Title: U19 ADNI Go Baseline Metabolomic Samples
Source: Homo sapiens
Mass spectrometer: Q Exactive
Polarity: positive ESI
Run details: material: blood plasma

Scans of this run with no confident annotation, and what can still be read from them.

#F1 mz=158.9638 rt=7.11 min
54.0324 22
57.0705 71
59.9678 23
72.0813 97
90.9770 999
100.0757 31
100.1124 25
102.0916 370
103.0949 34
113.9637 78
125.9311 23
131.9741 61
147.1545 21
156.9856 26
Likely inorganic or metal-containing ion.

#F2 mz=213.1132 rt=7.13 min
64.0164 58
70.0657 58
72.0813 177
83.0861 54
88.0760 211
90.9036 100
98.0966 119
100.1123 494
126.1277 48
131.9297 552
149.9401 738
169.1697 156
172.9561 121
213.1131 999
Likely inorganic or metal-containing ion. This scan alone may not settle the call.

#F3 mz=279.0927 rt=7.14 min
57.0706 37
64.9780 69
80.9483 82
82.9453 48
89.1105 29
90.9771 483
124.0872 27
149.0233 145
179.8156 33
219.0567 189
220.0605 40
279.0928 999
The ion is C18H16OP+. This scan alone may not settle the call.

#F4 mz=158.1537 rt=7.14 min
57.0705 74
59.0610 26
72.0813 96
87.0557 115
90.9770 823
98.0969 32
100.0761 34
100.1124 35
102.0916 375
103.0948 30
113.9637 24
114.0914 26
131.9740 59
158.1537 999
Ion C9H20NO+, likely [M+H]+ of C9H19NO; structure open.

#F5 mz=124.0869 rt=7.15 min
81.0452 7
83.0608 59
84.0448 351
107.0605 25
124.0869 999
Tentative composition C6H10N3+.

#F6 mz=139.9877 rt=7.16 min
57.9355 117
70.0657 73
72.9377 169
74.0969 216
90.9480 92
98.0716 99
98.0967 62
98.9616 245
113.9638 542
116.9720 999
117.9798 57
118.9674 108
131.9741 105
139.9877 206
Likely inorganic or metal-containing ion.

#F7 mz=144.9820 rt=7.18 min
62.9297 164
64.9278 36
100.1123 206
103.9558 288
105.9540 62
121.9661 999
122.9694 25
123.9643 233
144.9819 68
Likely inorganic or metal-containing ion.

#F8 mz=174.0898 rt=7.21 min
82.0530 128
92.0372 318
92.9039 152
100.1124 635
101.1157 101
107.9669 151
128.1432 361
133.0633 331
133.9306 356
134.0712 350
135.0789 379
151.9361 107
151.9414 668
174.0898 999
Fragments with one fitting formula: 134.0712 C7H8N3+.
